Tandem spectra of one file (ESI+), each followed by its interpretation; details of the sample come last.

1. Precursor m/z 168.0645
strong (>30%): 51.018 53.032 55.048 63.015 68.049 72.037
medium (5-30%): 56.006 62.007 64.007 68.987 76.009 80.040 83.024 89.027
Tentative composition C8H10NO3+. Much of the strong signal is not assigned to this ion. Retention time: 1.6 min.

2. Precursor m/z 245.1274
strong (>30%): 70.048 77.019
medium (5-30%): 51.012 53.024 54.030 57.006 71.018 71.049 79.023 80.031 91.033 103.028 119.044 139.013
Tentative composition C14H17N2O2+. This scan alone may not settle the call. Much of the strong signal is not assigned to this ion. Retention time: 1.3 min.

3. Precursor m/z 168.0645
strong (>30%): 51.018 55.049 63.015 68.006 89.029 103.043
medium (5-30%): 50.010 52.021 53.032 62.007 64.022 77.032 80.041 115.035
Tentative composition C8H10NO3+. Much of the strong signal is not assigned to this ion. Retention time: 1.6 min.

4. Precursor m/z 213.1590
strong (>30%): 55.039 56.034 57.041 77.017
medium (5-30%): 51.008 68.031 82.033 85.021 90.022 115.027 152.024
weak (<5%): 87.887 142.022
Tentative composition C11H21N2O2+. This scan alone may not settle the call. Much of the strong signal is not assigned to this ion. Retention time: 1.3 min.

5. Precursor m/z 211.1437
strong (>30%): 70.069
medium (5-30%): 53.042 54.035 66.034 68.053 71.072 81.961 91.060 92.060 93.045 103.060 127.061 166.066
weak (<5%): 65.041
Tentative composition C11H19N2O2+. Much of the strong signal is not assigned to this ion. Retention time: 1.3 min.

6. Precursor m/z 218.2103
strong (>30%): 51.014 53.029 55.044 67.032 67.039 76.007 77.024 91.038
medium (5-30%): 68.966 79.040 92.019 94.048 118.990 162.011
Tentative composition C12H28NO2+. This scan alone may not settle the call. Much of the strong signal is not assigned to this ion. Retention time: 1.4 min.

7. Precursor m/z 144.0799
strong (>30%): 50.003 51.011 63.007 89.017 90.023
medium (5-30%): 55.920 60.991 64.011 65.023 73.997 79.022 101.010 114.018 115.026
The ion is C10H10N+. This scan alone may not settle the call. Much of the strong signal is not assigned to this ion. Retention time: 1.5 min.

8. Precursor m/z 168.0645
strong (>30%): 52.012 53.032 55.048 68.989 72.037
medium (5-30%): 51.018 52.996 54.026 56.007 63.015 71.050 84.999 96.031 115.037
Tentative composition C8H10NO3+. This scan alone may not settle the call. Much of the strong signal is not assigned to this ion. Retention time: 1.6 min.

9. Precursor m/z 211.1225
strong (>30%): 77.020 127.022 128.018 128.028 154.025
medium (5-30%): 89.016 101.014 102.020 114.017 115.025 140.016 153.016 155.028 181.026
The ion is C14H15N2+. This scan alone may not settle the call. Much of the strong signal is not assigned to this ion. Retention time: 1.4 min.

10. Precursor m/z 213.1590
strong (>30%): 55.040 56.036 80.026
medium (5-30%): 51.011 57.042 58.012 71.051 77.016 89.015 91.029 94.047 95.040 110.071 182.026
The ion is C11H21N2O2+. This scan alone may not settle the call. Retention time: 1.3 min.
Peaks: 91.029: C5H3N2+

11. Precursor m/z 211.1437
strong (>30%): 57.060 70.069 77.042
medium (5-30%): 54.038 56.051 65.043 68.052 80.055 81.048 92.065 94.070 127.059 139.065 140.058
Tentative composition C11H19N2O2+. Much of the strong signal is not assigned to this ion. Retention time: 1.3 min.

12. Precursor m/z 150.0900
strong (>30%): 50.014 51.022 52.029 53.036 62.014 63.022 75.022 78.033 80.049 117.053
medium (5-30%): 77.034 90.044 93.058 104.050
Likely formula C9H11NO ([M+H]+, ion C9H12NO+). Retention time: 1.4 min.
Structure candidates for C9H11NO [M+H]+, most likely first: 4-(Dimethylamino)benzaldehyde, CN(C)c1ccc(C=O)cc1 (0.16) | 6-methyl-2,3-dihydro-1H-isoindol-4-ol, Cc1cc(O)c2c(c1)CNC2 (0.05) | none of these (0.79)
Peaks: 51.022: C4H3+ (loss of C5H9NO) | 63.022: C5H3+ (loss of C4H9NO) | 78.033: C5H4N+ (loss of C4H8O) | 80.049: C5H6N+ (loss of C4H6O) | 104.050: C7H6N+ (loss of C2H6O)

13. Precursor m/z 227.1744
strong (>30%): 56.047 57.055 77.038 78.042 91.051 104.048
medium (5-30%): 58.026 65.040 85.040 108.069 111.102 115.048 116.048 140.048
Tentative composition C12H23N2O2+. This scan alone may not settle the call. Retention time: 1.5 min.
Structure candidates for C12H22N2O2 [M+H]+, most likely first: 1-N,2-N-bis(prop-2-enoxy)cyclohexane-1,2-diamine, C=CCONC1CCCCC1NOCC=C (0.10) | CC(=NOCC(O)CNC(C)(C)C)C1C=C1 (in silico) (0.08) | none of these (0.82)
Peaks: 65.040: C5H5+ | 77.038: C6H5+ | 85.040: C3H5N2O+ | 91.051: C2H7N2O2+ | 104.048: C7H6N+ | 116.048: C8H6N+

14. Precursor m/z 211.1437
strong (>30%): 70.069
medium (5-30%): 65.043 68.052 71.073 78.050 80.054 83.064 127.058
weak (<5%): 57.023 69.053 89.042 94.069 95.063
Likely formula C11H18N2O2 ([M+H]+, ion C11H19N2O2+). Much of the strong signal is not assigned to this ion. Retention time: 1.3 min.

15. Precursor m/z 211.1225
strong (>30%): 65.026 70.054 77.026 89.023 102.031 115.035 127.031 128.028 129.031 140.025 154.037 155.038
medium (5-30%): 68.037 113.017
Tentative composition C14H15N2+. This scan alone may not settle the call. Much of the strong signal is not assigned to this ion. Retention time: 1.4 min.

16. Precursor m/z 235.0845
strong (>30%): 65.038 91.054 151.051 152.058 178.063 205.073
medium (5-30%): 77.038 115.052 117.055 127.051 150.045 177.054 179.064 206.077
[M+Na]+ of C13H12N2O; best candidate, uncertain: 1,3-Diphenylurea, O=C(Nc1ccccc1)Nc1ccccc1. This scan alone may not settle the call. Retention time: 1.5 min.
Structure candidates for C13H12N2O [M+Na]+, most likely first: 1,3-Diphenylurea, O=C(Nc1ccccc1)Nc1ccccc1 (0.53) | 2-[(E)-(phenylhydrazinylidene)methyl]phenol, Oc1ccccc1C=NNc1ccccc1 (0.11) | none of these (0.36)
Peaks: 65.038: C5H5+ | 77.038: C6H5+ | 91.054: C7H7+ | 205.073: C12H10N2Na+ (loss of CH2O)

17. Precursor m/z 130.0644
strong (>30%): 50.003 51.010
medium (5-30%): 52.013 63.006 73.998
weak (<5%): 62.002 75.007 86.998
Likely Quinoline, c1ccc2ncccc2c1 (C9H7N, [M+H]+). Retention time: 1.3 min.
Structure candidates for C9H7N [M+H]+, most likely first: Quinoline, c1ccc2ncccc2c1 (0.74) | Isoquinoline, c1ccc2cnccc2c1 (0.06) | none of these (0.20)
Peaks: 50.003: C3N+ (loss of C6H8) | 62.002: C4N+ (loss of C5H8)

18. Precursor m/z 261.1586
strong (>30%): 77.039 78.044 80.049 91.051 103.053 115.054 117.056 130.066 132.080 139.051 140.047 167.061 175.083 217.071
Likely formula C15H20N2O2 ([M+H]+, ion C15H21N2O2+). This scan alone may not settle the call. Retention time: 1.6 min.
Peaks: 77.039: C6H5+ | 80.049: C5H6N+ | 91.051: C2H7N2O2+ | 103.053: C8H7+ | 115.054: C9H7+ | 130.066: C9H8N+ | 132.080: C9H10N+ | 139.051: C6H7N2O2+

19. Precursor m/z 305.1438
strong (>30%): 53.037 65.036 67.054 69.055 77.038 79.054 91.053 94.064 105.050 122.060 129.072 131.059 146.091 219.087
By mass alone: 146.091 C5H12N3O2+, 67.054 C5H7+. Retention time: 1.6 min.

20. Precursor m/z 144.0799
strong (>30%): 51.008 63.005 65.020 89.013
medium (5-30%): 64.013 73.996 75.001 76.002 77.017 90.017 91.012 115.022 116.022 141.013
The ion is C10H10N+. This scan alone may not settle the call. Much of the strong signal is not assigned to this ion. Retention time: 1.5 min.

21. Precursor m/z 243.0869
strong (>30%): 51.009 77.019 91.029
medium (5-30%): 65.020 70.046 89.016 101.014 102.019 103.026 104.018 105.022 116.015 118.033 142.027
The ion is C12H11N4O2+. This scan alone may not settle the call. Much of the strong signal is not assigned to this ion. Retention time: 1.4 min.

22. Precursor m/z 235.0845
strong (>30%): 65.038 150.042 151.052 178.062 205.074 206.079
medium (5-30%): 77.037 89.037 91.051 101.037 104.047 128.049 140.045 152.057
[M+Na]+ of C13H12N2O; best candidate, uncertain: 1,3-Diphenylurea, O=C(Nc1ccccc1)Nc1ccccc1. This scan alone may not settle the call. Retention time: 1.4 min.
Structure candidates for C13H12N2O [M+Na]+, most likely first: 1,3-Diphenylurea, O=C(Nc1ccccc1)Nc1ccccc1 (0.53) | 2-[(E)-(phenylhydrazinylidene)methyl]phenol, Oc1ccccc1C=NNc1ccccc1 (0.11) | none of these (0.36)
Peaks: 65.038: C5H5+ | 104.047: C5H7NNa+ | 128.049: C9H6N+ | 178.062: C11H9NNa+ (loss of C2H3NO) | 205.074: C12H10N2Na+ (loss of CH2O)

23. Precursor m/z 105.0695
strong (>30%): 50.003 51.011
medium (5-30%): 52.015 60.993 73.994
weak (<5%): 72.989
Tentative composition C8H9+. Much of the strong signal is not assigned to this ion. Retention time: 1.5 min.

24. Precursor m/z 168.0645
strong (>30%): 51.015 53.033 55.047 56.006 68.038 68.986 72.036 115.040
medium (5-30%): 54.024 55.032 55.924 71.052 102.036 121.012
Tentative composition C8H10NO3+. This scan alone may not settle the call. Much of the strong signal is not assigned to this ion. Retention time: 1.6 min.

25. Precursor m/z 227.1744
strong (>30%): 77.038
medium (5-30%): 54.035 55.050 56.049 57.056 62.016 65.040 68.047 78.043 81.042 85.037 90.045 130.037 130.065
Tentative composition C12H23N2O2+. This scan alone may not settle the call. Retention time: 1.5 min.
Structure candidates for C12H22N2O2 [M+H]+, most likely first: 1-N,2-N-bis(prop-2-enoxy)cyclohexane-1,2-diamine, C=CCONC1CCCCC1NOCC=C (0.10) | CC(=NOCC(O)CNC(C)(C)C)C1C=C1 (in silico) (0.08) | none of these (0.82)
Peaks: 54.035: C3H4N+ | 56.049: C3H6N+ | 65.040: C5H5+ | 77.038: C6H5+

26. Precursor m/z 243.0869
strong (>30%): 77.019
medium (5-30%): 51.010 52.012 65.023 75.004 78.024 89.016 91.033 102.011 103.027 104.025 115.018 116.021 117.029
The ion is C12H11N4O2+. This scan alone may not settle the call. Much of the strong signal is not assigned to this ion. Retention time: 1.4 min.

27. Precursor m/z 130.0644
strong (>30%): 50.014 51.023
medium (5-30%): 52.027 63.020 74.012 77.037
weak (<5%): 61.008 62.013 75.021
The ion is C9H8N+. This scan alone may not settle the call. Retention time: 1.5 min.
Peaks: 51.023: C4H3+ (loss of C5H5N)

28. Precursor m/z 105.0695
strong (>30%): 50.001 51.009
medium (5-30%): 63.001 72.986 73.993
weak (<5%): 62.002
Tentative composition C8H9+. Much of the strong signal is not assigned to this ion. Retention time: 1.5 min.

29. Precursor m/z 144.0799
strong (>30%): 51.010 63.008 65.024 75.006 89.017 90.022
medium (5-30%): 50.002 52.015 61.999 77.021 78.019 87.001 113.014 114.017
The ion is C10H10N+. This scan alone may not settle the call. Much of the strong signal is not assigned to this ion. Retention time: 1.5 min.

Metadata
Species: Antarctic bacteria
Acquired on: Agilent QTOF
Medium: YES
Treatment: sodium nitroprusside (SNP)
Dataset: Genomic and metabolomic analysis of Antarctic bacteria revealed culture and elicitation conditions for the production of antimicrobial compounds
Keywords: Metabolome, Antarctic, Bacteria
